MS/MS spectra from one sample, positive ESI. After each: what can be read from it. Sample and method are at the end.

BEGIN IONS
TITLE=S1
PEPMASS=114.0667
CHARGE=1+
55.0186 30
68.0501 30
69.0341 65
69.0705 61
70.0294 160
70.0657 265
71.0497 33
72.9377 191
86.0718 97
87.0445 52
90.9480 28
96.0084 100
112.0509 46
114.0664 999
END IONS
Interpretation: Ion formula probably C4H8N3O+. tR 124 s.

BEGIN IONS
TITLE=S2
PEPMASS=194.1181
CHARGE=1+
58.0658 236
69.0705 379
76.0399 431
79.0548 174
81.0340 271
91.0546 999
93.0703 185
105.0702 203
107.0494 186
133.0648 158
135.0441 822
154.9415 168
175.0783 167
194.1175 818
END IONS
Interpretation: Ion formula probably C11H16NO2+. tR 123 s.
Peak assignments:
- m/z 194.1175 precursor
- m/z 135.0441 C8H7O2+ (loss of C3H9N)
- m/z 133.0648 C9H9O+ (loss of C2H7NO)
- m/z 107.0494 C7H7O+ (loss of C4H9NO)
- m/z 105.0702 C8H9+ (loss of C3H7NO2)
- m/z 93.0703 C7H9+
- m/z 91.0546 C7H7+
- m/z 81.0340 C5H5O+
- m/z 79.0548 C6H7+
- m/z 76.0399 C2H6NO2+
- m/z 69.0705 C5H9+
- m/z 58.0658 C3H8N+

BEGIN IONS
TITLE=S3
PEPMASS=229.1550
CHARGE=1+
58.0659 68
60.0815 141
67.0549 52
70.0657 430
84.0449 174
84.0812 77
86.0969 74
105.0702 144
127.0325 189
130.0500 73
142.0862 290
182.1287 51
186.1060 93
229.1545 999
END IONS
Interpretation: Ion formula probably C11H21N2O3+. This scan alone may not settle the call. tR 123 s.
Peak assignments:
- m/z 229.1545 precursor
- m/z 142.0862 C7H12NO2+ (loss of C4H9NO)
- m/z 130.0500 C5H8NO3+ (loss of C6H13N)
- m/z 105.0702 C8H9+
- m/z 86.0969 C5H12N+
- m/z 84.0812 C5H10N+
- m/z 84.0449 C4H6NO+
- m/z 70.0657 C4H8N+
- m/z 67.0549 C5H7+
- m/z 60.0815 C3H10N+
- m/z 58.0659 C3H8N+

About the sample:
Sample origin: Mus musculus
MS platform: Q Exactive
Preparation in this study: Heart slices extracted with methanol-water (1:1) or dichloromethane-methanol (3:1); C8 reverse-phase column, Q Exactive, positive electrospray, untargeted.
Latitude and longitude as deposited: 35.19 N, 97.44 W
Extract: methanol-water (1:1)
Material: heart slices
Method: C8 column, positive mode, Q Exactive
Treatment: vehicle
Project: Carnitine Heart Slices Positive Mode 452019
